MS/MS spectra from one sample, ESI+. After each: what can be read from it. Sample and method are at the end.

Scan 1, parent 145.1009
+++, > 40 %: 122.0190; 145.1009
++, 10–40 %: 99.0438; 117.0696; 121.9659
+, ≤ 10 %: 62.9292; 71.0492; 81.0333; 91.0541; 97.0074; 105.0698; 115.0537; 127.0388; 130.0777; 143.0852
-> Tentative composition C11H13+. Observed at 11.5 min.

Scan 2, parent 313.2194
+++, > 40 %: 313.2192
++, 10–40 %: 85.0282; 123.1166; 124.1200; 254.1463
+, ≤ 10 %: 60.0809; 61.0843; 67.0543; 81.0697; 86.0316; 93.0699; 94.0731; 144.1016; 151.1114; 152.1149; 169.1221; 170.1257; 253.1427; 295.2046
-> Mass differences fit C3H9N to 254.1463. Small ions: 151.1114 C10H15O+, 123.1166 C9H15+, 93.0699 C7H9+, 85.0282 C4H5O2+, 67.0543 C5H7+, 60.0809 C3H10N+. Commonly read as 85.0282 (the acylcarnitine marker), though other structures fit. Formula: undetermined. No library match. Observed at 11.5 min.

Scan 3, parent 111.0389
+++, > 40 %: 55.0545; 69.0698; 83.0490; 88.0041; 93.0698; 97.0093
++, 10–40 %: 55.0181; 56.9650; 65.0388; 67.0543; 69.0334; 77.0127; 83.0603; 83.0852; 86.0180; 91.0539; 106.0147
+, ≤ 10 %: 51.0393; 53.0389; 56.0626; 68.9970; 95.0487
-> Formula: undetermined. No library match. Observed at 11.6 min.

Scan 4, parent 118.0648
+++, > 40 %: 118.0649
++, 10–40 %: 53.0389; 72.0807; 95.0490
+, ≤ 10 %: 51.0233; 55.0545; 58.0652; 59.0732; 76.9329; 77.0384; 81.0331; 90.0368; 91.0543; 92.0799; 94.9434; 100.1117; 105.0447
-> The ion is C8H8N+. Observed at 11.5 min.

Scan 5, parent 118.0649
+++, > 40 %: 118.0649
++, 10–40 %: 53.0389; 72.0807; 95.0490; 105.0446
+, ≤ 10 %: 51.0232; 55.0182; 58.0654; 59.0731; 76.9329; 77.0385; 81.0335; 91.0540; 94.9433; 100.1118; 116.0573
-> The ion is C8H8N+. Observed at 11.2 min.

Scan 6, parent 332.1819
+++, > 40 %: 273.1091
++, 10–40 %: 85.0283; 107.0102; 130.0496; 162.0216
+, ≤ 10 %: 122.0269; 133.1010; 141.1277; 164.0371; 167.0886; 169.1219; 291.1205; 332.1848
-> Tentative composition C17H27NNaO4+. Likely class: Fatty Acyls. (p = 0.77). Observed at 11.6 min.
Fragment ions: 85.0283 C4H5O2+; 107.0102 C4H4NaO2+; 130.0496 C5H8NO3+; 133.1010 C10H13+; 169.1219 C10H17O2+; 273.1091 C14H18NaO4+; 332.1848 C17H27NNaO4+ (precursor)

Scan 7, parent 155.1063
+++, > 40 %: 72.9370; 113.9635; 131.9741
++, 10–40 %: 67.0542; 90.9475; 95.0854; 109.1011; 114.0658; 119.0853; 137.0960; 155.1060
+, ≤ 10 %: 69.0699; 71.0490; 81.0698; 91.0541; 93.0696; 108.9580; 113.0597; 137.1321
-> Likely formula C9H14O2 ([M+H]+, ion C9H15O2+). Much of the strong signal is not assigned to this ion. Observed at 11.6 min.

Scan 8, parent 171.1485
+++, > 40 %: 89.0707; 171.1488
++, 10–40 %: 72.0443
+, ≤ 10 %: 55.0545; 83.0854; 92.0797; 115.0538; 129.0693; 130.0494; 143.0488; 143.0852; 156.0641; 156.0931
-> Likely formula C9H18N2O ([M+H]+, ion C9H19N2O+). (p = 0.89). Observed at 11.4 min.
Fragment ions: 55.0545 C4H7+; 72.0443 C3H6NO+; 83.0854 C6H11+; 89.0707 C3H9N2O+; 171.1488 C9H19N2O+ (precursor)
Ranked candidates for C9H18N2O [M+H]+: 3-Cyclohexyl-1,1-dimethylurea, CN(C)C(=O)NC1CCCCC1, p=36%; other, p=64%

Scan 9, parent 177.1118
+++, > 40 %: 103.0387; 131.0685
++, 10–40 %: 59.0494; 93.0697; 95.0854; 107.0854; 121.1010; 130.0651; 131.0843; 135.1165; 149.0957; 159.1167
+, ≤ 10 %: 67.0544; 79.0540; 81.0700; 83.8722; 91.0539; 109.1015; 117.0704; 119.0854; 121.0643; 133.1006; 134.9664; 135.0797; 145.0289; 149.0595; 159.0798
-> Tentative composition C8H17O4+. May be an in-source fragment. Observed at 11.6 min.

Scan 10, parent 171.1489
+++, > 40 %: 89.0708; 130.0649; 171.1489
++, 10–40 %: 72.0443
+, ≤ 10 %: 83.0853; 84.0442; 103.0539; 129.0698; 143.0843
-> The ion is C9H19N2O+. A better scan would help confirm this. Observed at 11.5 min.

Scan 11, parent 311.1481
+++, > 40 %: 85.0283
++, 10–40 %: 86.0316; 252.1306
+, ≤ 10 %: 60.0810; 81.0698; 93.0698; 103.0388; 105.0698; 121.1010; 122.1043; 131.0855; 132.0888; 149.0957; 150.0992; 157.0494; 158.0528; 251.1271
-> Tentative composition C16H23O6+. Another ion of the same compound would help confirm this. (p = 0.66). Observed at 11.6 min.
Fragment ions: 85.0283 C4H5O2+; 103.0388 C4H7O3+; 121.1010 C9H13+; 157.0494 C7H9O4+

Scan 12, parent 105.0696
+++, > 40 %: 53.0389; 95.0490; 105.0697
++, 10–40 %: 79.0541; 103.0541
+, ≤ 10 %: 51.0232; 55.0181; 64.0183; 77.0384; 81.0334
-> The ion is C8H9+. Observed at 11.5 min.

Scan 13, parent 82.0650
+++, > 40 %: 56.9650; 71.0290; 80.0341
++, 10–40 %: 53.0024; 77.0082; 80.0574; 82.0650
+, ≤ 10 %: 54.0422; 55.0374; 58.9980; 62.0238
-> The ion is C5H8N+. Another ion of the same compound would help confirm this. Much of the strong signal is not assigned to this ion. Observed at 11.4 min.

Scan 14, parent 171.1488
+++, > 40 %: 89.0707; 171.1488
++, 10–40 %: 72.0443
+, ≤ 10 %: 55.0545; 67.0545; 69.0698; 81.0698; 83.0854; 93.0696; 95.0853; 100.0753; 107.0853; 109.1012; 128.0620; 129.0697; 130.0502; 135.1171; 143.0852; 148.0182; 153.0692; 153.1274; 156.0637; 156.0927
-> Likely formula C9H18N2O ([M+H]+, ion C9H19N2O+). (p = 0.88). Observed at 11.2 min.
Fragment ions: 55.0545 C4H7+; 69.0698 C5H9+; 72.0443 C3H6NO+; 83.0854 C6H11+; 89.0707 C3H9N2O+; 93.0696 C7H9+; 107.0853 C8H11+; 171.1488 C9H19N2O+ (precursor)
Ranked candidates for C9H18N2O [M+H]+: 3-Cyclohexyl-1,1-dimethylurea, CN(C)C(=O)NC1CCCCC1, p=36%; other, p=64%

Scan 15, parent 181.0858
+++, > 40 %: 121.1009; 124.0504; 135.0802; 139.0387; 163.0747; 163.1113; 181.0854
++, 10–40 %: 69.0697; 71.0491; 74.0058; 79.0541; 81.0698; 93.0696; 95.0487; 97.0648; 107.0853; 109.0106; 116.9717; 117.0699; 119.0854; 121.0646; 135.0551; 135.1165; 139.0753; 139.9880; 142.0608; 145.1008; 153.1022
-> Mass differences fit H2O to 163.0747, C3H6 to 139.0387, CH2O2 to 135.0802, C2H4O2 to 121.0646. Small ions: 142.0608 C5H8N3O2+, 139.0753 C8H11O2+, 139.0387 C7H7O3+, 135.0802 C9H11O+, 124.0504 C5H6N3O+, 121.1009 C9H13+, 121.0646 C8H9O+, 119.0854 C9H11+, 117.0699 C9H9+, 107.0853 C8H11+, 97.0648 C6H9O+, 95.0487 C6H7O+, 93.0696 C7H9+, 81.0698 C6H9+, 79.0541 C6H7+, 71.0491 C4H7O+, 69.0697 C5H9+. Formula: undetermined. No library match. Observed at 11.3 min.

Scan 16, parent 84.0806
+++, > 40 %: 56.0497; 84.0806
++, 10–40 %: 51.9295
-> The ion is C5H10N+. A better scan would help confirm this. (p = 0.98). Observed at 11.3 min.
Fragment ions: 56.0497 C3H6N+; 84.0806 C5H10N+ (precursor)

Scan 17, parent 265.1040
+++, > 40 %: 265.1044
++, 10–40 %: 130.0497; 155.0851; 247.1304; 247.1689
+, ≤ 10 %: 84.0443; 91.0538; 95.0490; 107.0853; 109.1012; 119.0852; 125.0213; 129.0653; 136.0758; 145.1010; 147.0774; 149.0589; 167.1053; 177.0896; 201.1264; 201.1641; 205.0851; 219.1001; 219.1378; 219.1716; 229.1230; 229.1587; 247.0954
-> Tentative composition C12H18NaO5+. Another ion of the same compound would help confirm this. Observed at 11.3 min.

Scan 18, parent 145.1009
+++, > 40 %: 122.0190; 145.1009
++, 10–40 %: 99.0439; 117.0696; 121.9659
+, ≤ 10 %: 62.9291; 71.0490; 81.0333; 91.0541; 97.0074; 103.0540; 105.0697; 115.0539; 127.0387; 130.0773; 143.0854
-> Tentative composition C11H13+. Observed at 11.2 min.

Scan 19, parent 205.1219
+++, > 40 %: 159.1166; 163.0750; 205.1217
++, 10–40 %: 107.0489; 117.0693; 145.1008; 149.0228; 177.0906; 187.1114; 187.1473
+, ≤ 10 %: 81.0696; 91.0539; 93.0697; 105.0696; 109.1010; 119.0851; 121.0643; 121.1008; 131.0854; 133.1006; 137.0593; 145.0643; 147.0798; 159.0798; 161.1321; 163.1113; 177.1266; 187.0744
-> [M+H-H2O]+ of C13H18O3; probably 2-Hydroxyibuprofen, CC(C(=O)O)c1ccc(CC(C)(C)O)cc1 or a near isomer. (p = 0.78). Observed at 11.5 min.
Fragment ions: 81.0696 C6H9+; 91.0539 C7H7+; 93.0697 C7H9+; 105.0696 C8H9+; 107.0489 C7H7O+; 109.1010 C8H13+; 117.0693 C9H9+; 119.0851 C9H11+; 121.0643 C8H9O+; 121.1008 C9H13+; 131.0854 C10H11+; 133.1006 C10H13+; 137.0593 C8H9O2+; 145.0643 C10H9O+; 145.1008 C11H13+; 147.0798 C10H11O+; 159.0798 C11H11O+; 159.1166 C12H15+; 161.1321 C12H17+; 163.0750 C10H11O2+; 163.1113 C11H15O+; 177.0906 C11H13O2+; 177.1266 C12H17O+; 187.1114 C13H15O+; 205.1217 C13H17O2+ (precursor)
Ranked candidates for C13H18O3 [M+H-H2O]+: 2-Hydroxyibuprofen, CC(C(=O)O)c1ccc(CC(C)(C)O)cc1, p=44%; 1-Hydroxyibuprofen, CC(C(=O)O)c1ccc(C(O)C(C)C)cc1, p=3%; other, p=53%

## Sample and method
Species: Homo sapiens
Material: urine
Treatment: smokers
Method: LC-MS/MS positive, data-dependent MS2 setting IE2
Study: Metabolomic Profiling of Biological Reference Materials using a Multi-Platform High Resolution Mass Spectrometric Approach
Keywords: Metabolomics, Biofluid
